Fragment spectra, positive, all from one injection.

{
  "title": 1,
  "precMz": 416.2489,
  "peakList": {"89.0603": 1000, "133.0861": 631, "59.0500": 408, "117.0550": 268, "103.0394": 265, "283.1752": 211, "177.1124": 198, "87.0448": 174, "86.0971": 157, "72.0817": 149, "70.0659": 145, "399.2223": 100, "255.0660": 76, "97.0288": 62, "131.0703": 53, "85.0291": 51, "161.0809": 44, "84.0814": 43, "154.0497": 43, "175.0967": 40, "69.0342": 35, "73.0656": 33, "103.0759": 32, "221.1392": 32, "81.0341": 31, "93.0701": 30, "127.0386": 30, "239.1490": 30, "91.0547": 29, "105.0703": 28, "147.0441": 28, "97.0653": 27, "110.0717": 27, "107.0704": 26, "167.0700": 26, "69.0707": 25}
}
By mass alone: 133.0861 C6H13O3+, 131.0703 C6H11O3+, 117.0550 C5H9O3+, 103.0394 C4H7O3+, 97.0288 C5H5O2+, 89.0603 C4H9O2+, 86.0971 C5H12N+, 85.0291 C4H5O2+. Often a marker: 133.0861 (polyethylene glycol unit), 89.0603 (polyethylene glycol unit), 86.0971 (leucine or isoleucine immonium); isomers are possible. CE 27.5.

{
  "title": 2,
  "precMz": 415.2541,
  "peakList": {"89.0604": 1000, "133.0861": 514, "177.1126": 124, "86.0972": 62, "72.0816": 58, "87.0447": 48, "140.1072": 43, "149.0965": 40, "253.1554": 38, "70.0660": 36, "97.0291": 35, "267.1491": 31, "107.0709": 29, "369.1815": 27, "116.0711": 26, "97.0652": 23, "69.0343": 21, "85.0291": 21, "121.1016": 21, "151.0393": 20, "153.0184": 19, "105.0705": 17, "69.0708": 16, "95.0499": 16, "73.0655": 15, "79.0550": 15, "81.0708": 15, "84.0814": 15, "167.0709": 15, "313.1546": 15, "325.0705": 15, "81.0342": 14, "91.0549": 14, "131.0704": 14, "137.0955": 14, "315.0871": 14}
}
Likely Nonaethylene glycol, OCCOCCOCCOCCOCCOCCOCCOCCOCCO (C18H38O10, [M+H]+). Likely class: Organooxygen compounds. CE 27.5.
Fragment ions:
m/z 87.0447 C4H7O2+
m/z 89.0604 C4H9O2+ (*CCOCCO)
m/z 133.0861 C6H13O3+ (*CCOCCOCCO)
m/z 149.0965 C10H13O+
m/z 177.1126 C8H17O4+ (*CCOCCOCCOCCO)
Possible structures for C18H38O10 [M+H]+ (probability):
Nonaethylene glycol, OCCOCCOCCOCCOCCOCCOCCOCCOCCO (0.88)
not listed (0.12)

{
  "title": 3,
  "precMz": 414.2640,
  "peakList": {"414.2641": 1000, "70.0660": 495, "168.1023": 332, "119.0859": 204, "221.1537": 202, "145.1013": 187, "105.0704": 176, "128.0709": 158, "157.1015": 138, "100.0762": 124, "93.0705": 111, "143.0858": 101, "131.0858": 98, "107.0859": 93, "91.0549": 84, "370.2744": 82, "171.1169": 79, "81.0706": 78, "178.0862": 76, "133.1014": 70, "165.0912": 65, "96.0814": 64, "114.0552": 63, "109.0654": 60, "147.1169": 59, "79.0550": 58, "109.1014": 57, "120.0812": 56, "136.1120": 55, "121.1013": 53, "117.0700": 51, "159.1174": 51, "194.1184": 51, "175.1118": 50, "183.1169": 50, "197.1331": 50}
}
Likely formula C25H35NO4 ([M+H]+, ion C25H36NO4+). CE 27.5.
Fragment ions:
m/z 70.0660 C4H8N+
m/z 79.0550 C6H7+
m/z 81.0706 C6H9+
m/z 91.0549 C7H7+
m/z 93.0705 C7H9+
m/z 96.0814 C6H10N+
m/z 100.0762 C5H10NO+
m/z 105.0704 C8H9+
m/z 107.0859 C8H11+
m/z 109.0654 C7H9O+
m/z 109.1014 C8H13+
m/z 114.0552 C5H8NO2+
m/z 117.0700 C9H9+
m/z 119.0859 C9H11+
m/z 120.0812 C8H10N+
m/z 121.1013 C9H13+
m/z 128.0709 C6H10NO2+
m/z 131.0858 C10H11+
m/z 133.1014 C10H13+
m/z 136.1120 C9H14N+
m/z 143.0858 C11H11+
m/z 145.1013 C11H13+
m/z 147.1169 C11H15+
m/z 157.1015 C12H13+
m/z 159.1174 C12H15+
m/z 165.0912 C10H13O2+
m/z 168.1023 C9H14NO2+
m/z 171.1169 C13H15+
m/z 175.1118 C12H15O+
m/z 178.0862 C10H12NO2+
m/z 183.1169 C14H15+
m/z 194.1184 C11H16NO2+
m/z 197.1331 C15H17+
m/z 221.1537 C14H21O2+
m/z 370.2744 C24H36NO2+
m/z 414.2641 C25H36NO4+ (precursor)

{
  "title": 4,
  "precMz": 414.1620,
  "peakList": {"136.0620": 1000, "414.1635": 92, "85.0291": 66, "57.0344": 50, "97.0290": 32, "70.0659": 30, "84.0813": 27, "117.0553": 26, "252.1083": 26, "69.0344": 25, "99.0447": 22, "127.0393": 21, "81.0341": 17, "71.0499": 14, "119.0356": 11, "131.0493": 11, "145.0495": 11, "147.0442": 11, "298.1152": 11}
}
Likely formula C16H23N5O8 ([M+H]+, ion C16H24N5O8+). CE 27.5.
Fragment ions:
m/z 57.0344 C3H5O+
m/z 85.0291 C4H5O2+
m/z 136.0620 C5H6N5+
m/z 414.1635 C16H24N5O8+ (precursor)

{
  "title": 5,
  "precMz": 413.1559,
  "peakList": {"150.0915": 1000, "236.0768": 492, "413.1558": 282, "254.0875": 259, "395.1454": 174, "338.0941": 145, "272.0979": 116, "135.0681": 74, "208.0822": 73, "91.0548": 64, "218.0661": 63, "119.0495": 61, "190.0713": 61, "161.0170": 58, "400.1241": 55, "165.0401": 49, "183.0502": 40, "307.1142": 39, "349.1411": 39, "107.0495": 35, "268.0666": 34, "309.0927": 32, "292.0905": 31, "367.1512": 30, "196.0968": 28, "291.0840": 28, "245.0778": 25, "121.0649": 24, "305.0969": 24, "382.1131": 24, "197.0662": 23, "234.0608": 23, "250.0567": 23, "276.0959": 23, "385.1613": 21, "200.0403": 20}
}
Ion formula probably C18H25N2O9+. CE 27.5.
Fragment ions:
m/z 91.0548 C7H7+
m/z 119.0495 C8H7O+
m/z 150.0915 C9H12NO+
m/z 165.0401 C5H9O6+
m/z 183.0502 C5H11O7+
m/z 190.0713 C7H12NO5+
m/z 208.0822 C7H14NO6+
m/z 218.0661 C8H12NO6+
m/z 236.0768 C8H14NO7+
m/z 254.0875 C8H16NO8+
m/z 272.0979 C8H18NO9+
m/z 395.1454 C18H23N2O8+
m/z 413.1558 C18H25N2O9+ (precursor)

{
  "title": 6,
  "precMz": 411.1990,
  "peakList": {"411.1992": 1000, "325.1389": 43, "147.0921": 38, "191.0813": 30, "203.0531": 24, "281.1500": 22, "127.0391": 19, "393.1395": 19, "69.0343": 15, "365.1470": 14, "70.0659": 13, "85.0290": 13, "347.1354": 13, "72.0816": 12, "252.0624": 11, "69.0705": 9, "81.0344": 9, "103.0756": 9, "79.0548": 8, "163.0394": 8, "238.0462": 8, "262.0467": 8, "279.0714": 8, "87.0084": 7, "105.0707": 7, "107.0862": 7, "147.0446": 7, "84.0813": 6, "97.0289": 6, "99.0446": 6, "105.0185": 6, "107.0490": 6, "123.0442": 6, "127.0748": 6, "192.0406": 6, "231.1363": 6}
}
Losses from the precursor: C6H12O6 to 231.1363. By mass alone: 147.0921 C9H11N2+, 127.0391 C6H7O3+, 123.0442 C7H7O2+, 107.0862 C8H11+, 107.0490 C7H7O+, 105.0185 C3H5O4+, 103.0756 C5H11O2+, 99.0446 C5H7O2+, 97.0289 C5H5O2+, 85.0290 C4H5O2+, 84.0813 C5H10N+, 79.0548 C6H7+, 69.0705 C5H9+. CE 27.5.

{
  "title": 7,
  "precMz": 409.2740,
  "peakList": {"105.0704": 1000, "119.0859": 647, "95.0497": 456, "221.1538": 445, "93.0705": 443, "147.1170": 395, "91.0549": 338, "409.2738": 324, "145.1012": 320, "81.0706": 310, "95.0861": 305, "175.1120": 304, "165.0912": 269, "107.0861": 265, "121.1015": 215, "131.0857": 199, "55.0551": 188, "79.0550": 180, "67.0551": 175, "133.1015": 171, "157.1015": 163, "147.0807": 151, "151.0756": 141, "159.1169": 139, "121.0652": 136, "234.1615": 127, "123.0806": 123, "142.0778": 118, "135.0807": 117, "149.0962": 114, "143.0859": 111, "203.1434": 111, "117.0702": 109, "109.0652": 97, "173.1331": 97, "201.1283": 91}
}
Likely formula C27H36O3 ([M+H]+, ion C27H37O3+). CE 27.5.
Fragment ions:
m/z 55.0551 C4H7+
m/z 67.0551 C5H7+
m/z 79.0550 C6H7+
m/z 81.0706 C6H9+
m/z 91.0549 C7H7+
m/z 93.0705 C7H9+
m/z 95.0497 C6H7O+
m/z 95.0861 C7H11+
m/z 105.0704 C8H9+
m/z 107.0861 C8H11+
m/z 109.0652 C7H9O+
m/z 117.0702 C9H9+
m/z 119.0859 C9H11+
m/z 121.0652 C8H9O+
m/z 121.1015 C9H13+
m/z 123.0806 C8H11O+
m/z 131.0857 C10H11+
m/z 133.1015 C10H13+
m/z 135.0807 C9H11O+
m/z 142.0778 C11H10+•
m/z 143.0859 C11H11+
m/z 145.1012 C11H13+
m/z 147.0807 C10H11O+
m/z 147.1170 C11H15+
m/z 149.0962 C10H13O+
m/z 151.0756 C9H11O2+
m/z 157.1015 C12H13+
m/z 159.1169 C12H15+
m/z 165.0912 C10H13O2+
m/z 173.1331 C13H17+
m/z 175.1120 C12H15O+
m/z 201.1283 C14H17O+
m/z 203.1434 C14H19O+
m/z 221.1538 C14H21O2+
m/z 234.1615 C15H22O2+•
m/z 409.2738 C27H37O3+ (precursor)
Possible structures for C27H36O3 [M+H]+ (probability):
Apo-10'-violaxanthal, CC(C=CC=O)=CC=CC=C(C)C=CC=C(C)C=CC12OC1(C)CC(O)CC2(C)C (0.23)
CC(C=CC=O)=CC=CC=C(C)C=CC=C(C)C1C=C2C(C)(C)CC(O)CC2(C)O1 (in silico) (0.05)
CC(=O)CCCC(C)(C)C(=O)C=CC(C)=CC=CC(C)=CC=CC=C(C)C=CC=O (0.03)
not listed (0.69)

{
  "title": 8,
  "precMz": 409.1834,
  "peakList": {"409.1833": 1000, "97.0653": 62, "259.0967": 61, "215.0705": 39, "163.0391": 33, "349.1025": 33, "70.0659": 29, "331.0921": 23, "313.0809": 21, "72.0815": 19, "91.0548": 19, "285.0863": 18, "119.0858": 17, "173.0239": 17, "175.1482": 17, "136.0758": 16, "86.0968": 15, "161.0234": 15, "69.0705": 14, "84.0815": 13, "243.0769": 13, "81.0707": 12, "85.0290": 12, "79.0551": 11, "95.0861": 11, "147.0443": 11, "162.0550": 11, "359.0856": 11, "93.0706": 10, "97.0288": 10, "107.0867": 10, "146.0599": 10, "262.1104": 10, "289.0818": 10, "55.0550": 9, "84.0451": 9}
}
By mass alone: 136.0758 C8H10NO+, 119.0858 C9H11+, 97.0653 C6H9O+, 97.0288 C5H5O2+, 95.0861 C7H11+, 93.0706 C7H9+, 91.0548 C7H7+, 86.0968 C5H12N+, 85.0290 C4H5O2+, 84.0815 C5H10N+, 84.0451 C4H6NO+. Often a marker: 136.0758 (tyrosine immonium), 91.0548 (benzyl or tropylium), 86.0968 (leucine or isoleucine immonium); isomers are possible. CE 27.5.

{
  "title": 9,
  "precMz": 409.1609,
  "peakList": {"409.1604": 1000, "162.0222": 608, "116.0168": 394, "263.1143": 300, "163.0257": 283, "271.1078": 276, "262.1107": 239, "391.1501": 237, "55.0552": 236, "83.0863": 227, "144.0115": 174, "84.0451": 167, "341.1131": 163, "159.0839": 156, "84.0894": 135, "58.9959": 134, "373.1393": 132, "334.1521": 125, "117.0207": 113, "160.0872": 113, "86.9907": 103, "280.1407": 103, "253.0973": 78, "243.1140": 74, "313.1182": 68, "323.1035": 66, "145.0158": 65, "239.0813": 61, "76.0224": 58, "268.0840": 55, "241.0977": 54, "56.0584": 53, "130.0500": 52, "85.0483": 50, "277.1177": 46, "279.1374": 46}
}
By mass alone: 160.0872 C9H10N3+, 130.0500 C5H8NO3+, 84.0451 C4H6NO+. Often a marker: 84.0451 (glutamate or glutamine fragment); isomers are possible. CE 27.5.

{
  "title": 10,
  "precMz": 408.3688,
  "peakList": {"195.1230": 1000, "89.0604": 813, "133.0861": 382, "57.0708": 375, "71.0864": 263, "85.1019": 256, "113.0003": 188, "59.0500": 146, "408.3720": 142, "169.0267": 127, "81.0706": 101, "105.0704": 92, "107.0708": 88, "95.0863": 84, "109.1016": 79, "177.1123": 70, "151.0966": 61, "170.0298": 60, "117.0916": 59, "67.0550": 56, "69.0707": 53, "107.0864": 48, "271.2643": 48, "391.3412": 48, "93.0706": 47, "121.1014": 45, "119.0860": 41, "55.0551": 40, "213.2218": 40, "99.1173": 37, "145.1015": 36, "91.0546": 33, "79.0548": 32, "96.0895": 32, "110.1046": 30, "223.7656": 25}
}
Ion formula probably C22H50NO5+. Likely class: Organooxygen compounds. CE 27.5.
Fragment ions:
m/z 55.0551 C4H7+
m/z 57.0708 C4H9+
m/z 59.0500 C3H7O+
m/z 67.0550 C5H7+
m/z 69.0707 C5H9+
m/z 71.0864 C5H11+
m/z 81.0706 C6H9+
m/z 85.1019 C6H13+
m/z 93.0706 C7H9+
m/z 95.0863 C7H11+
m/z 105.0704 C8H9+
m/z 107.0708 C4H11O3+
m/z 107.0864 C8H11+
m/z 109.1016 C8H13+
m/z 117.0916 C6H13O2+
m/z 119.0860 C9H11+
m/z 121.1014 C9H13+
m/z 151.0966 C6H15O4+
m/z 195.1230 C8H19O5+
m/z 213.2218 C14H29O+
m/z 408.3720 C22H50NO5+ (precursor)
Possible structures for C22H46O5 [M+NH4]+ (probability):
2-[2-[2-(2-tetradecoxyethoxy)ethoxy]ethoxy]ethanol, CCCCCCCCCCCCCCOCCOCCOCCOCCO (0.28)
CCCCCCCCCCCCC(C)OCCOCCOCCOCCO (in silico) (0.03)
not listed (0.69)

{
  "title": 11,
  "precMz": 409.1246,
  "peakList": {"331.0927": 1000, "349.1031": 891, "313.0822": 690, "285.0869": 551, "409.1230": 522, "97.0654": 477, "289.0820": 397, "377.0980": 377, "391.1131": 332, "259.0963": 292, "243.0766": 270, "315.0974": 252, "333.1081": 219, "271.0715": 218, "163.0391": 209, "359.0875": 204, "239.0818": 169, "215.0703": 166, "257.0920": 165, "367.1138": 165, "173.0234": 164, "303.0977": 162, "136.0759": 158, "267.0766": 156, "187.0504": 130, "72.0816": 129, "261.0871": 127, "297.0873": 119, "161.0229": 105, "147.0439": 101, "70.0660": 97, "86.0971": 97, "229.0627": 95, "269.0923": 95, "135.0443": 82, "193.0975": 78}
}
Losses from the precursor: C2H2O to 367.1138. Tentative formulas, best first: C18H21N2O9+ (score 0.80, explains 86%). Top candidate: [M+H]+ of C18H20N2O9. If C18H21N2O9+: fragments: 377.0980 C17H17N2O8+, 367.1138 C16H19N2O8+, 359.0875 C17H15N2O7+, 349.1031 C16H17N2O7+, 333.1081 C16H17N2O6+, 331.0927 C16H15N2O6+, 313.0822 C16H13N2O5+, 303.0977 C15H15N2O5+, 297.0873 C16H13N2O4+, 289.0820 C14H13N2O5+, 285.0869 C15H13N2O4+, 271.0715 C14H11N2O4+, 269.0923 C15H13N2O3+, 267.0766 C15H11N2O3+, 261.0871 C13H13N2O4+, 259.0963 C15H15O4+, 257.0920 C14H13N2O3+, 243.0766 C13H11N2O3+, 239.0818 C14H11N2O2+, 215.0703 C13H11O3+, 193.0975 C10H13N2O2+, 187.0504 C10H7N2O2+, 163.0391 C9H7O3+, 161.0229 C9H5O3+, 147.0439 C9H7O2+, 136.0759 C8H10NO+, 135.0443 C8H7O2+, 97.0654 C6H9O+, 86.0971 C5H12N+, 72.0816 C4H10N+, 70.0660 C4H8N+. CE 27.5.

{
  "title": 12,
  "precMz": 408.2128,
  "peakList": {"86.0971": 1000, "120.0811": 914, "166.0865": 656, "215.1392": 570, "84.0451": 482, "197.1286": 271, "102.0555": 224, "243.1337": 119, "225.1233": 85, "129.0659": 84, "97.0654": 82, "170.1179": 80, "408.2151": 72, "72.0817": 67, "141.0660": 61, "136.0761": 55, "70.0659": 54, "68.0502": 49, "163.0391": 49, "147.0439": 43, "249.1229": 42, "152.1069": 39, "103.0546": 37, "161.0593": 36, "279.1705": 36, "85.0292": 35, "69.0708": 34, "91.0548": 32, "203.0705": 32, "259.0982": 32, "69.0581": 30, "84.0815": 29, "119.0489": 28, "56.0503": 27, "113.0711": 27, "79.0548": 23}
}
[M+H]+ of C20H29N3O6; a weak lead is Glu-Ile-Phe, CCC(C)C(NC(=O)C(N)CCC(=O)O)C(=O)NC(Cc1ccccc1)C(=O)O or something close to it. Likely class: Polypeptides. CE 27.5.
Fragment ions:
m/z 68.0502 C4H6N+
m/z 70.0659 C4H8N+
m/z 72.0817 C4H10N+
m/z 84.0451 C4H6NO+
m/z 86.0971 C5H12N+
m/z 97.0654 C6H9O+
m/z 102.0555 C4H8NO2+
m/z 120.0811 C8H10N+
m/z 129.0659 C5H9N2O2+
m/z 136.0761 C8H10NO+
m/z 141.0660 C6H9N2O2+
m/z 147.0439 C9H7O2+
m/z 163.0391 C9H7O3+
m/z 166.0865 C9H12NO2+
m/z 170.1179 C9H16NO2+
m/z 197.1286 C10H17N2O2+
m/z 215.1392 C10H19N2O3+
m/z 225.1233 C11H17N2O3+
m/z 243.1337 C11H19N2O4+
m/z 408.2151 C20H30N3O6+ (precursor)
Possible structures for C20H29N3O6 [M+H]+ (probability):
Glu-Leu-Phe, CC(C)CC(NC(=O)C(N)CCC(=O)O)C(=O)NC(Cc1ccccc1)C(=O)O (0.30)
Glu-Ile-Phe, CCC(C)C(NC(=O)C(N)CCC(=O)O)C(=O)NC(Cc1ccccc1)C(=O)O (0.28)
not listed (0.42)

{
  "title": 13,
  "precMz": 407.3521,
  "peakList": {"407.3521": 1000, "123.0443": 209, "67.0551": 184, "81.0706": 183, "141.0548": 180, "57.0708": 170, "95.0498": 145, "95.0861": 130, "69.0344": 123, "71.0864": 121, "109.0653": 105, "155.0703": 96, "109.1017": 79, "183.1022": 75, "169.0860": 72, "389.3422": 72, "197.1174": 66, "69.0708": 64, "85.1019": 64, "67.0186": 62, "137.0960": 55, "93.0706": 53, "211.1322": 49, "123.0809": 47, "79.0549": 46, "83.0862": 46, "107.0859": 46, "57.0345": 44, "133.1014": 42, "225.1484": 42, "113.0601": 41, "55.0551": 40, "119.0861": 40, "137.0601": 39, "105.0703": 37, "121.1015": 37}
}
Likely formula C26H46O3 ([M+H]+, ion C26H47O3+). CE 27.5.
Fragment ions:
m/z 55.0551 C4H7+
m/z 57.0345 C3H5O+
m/z 57.0708 C4H9+
m/z 67.0186 C4H3O+
m/z 67.0551 C5H7+
m/z 69.0344 C4H5O+
m/z 69.0708 C5H9+
m/z 71.0864 C5H11+
m/z 79.0549 C6H7+
m/z 81.0706 C6H9+
m/z 83.0862 C6H11+
m/z 85.1019 C6H13+
m/z 93.0706 C7H9+
m/z 95.0498 C6H7O+
m/z 95.0861 C7H11+
m/z 105.0703 C8H9+
m/z 107.0859 C8H11+
m/z 109.0653 C7H9O+
m/z 109.1017 C8H13+
m/z 113.0601 C6H9O2+
m/z 119.0861 C9H11+
m/z 121.1015 C9H13+
m/z 123.0443 C7H7O2+
m/z 123.0809 C8H11O+
m/z 133.1014 C10H13+
m/z 137.0601 C8H9O2+
m/z 137.0960 C9H13O+
m/z 141.0548 C7H9O3+
m/z 155.0703 C8H11O3+
m/z 169.0860 C9H13O3+
m/z 183.1022 C10H15O3+
m/z 197.1174 C11H17O3+
m/z 225.1484 C13H21O3+
m/z 389.3422 C26H45O2+
m/z 407.3521 C26H47O3+ (precursor)
Possible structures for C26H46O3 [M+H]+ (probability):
3-[(E)-docos-1-enyl]oxolane-2,5-dione, CCCCCCCCCCCCCCCCCCCCC=CC1CC(=O)OC1=O (0.29)
CCCCCCCCCCCCCCCCCCCCCC1=C(C)C(=O)OC1=O (in silico) (0.04)
not listed (0.67)

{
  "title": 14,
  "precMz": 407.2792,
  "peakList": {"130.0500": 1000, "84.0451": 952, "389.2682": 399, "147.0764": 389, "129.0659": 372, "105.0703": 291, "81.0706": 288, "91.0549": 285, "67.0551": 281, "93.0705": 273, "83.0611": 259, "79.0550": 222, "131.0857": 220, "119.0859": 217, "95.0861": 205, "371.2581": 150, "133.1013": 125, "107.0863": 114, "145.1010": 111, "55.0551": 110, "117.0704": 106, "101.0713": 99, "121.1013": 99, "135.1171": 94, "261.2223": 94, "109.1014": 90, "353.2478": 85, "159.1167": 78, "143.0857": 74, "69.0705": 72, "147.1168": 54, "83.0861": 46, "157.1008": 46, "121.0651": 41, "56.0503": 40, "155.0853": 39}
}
Ion formula C24H39O5+; adduct and structure open. CE 27.5.

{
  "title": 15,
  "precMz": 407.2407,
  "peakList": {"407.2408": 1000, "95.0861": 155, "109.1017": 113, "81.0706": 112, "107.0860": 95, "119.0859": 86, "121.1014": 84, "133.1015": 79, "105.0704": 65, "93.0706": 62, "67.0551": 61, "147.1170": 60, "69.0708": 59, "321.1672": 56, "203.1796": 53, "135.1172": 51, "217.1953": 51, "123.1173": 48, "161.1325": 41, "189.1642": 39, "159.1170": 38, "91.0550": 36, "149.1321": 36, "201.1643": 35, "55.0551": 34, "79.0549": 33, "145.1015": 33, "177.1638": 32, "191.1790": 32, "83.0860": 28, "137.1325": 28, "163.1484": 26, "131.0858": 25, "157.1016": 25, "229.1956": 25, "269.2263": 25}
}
By mass alone: 163.1484 C12H19+, 161.1325 C12H17+, 159.1170 C12H15+, 157.1016 C12H13+, 147.1170 C11H15+, 145.1015 C11H13+, 137.1325 C10H17+, 135.1172 C10H15+, 133.1015 C10H13+, 131.0858 C10H11+, 123.1173 C9H15+, 121.1014 C9H13+, 119.0859 C9H11+, 109.1017 C8H13+, 107.0860 C8H11+, 105.0704 C8H9+, 95.0861 C7H11+, 93.0706 C7H9+, 83.0860 C6H11+. CE 27.5.

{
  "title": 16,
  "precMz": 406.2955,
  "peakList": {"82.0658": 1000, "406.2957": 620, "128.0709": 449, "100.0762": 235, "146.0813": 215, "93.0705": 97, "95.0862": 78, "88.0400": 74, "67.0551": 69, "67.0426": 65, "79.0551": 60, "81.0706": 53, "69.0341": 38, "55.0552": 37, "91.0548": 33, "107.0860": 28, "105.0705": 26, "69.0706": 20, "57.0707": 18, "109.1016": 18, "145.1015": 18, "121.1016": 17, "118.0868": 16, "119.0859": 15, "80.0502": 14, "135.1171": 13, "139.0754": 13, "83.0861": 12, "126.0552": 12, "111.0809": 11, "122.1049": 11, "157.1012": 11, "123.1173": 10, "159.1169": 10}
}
Likely formula C24H39NO4 ([M+H]+, ion C24H40NO4+). Likely class: Carboxylic acids and derivatives. CE 27.5.
Fragment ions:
m/z 67.0551 C5H7+
m/z 79.0551 C6H7+
m/z 81.0706 C6H9+
m/z 82.0658 C5H8N+
m/z 88.0400 C3H6NO2+
m/z 93.0705 C7H9+
m/z 95.0862 C7H11+
m/z 100.0762 C5H10NO+
m/z 128.0709 C6H10NO2+
m/z 146.0813 C6H12NO3+
m/z 406.2957 C24H40NO4+ (precursor)

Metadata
Source given for the study: Pterocarpus macrocarpus
Mass spectrometer: Q Exactive
Data set: Reference metabolome of Pterocarpus macrocarpus, several tissues, redundant spectra removed
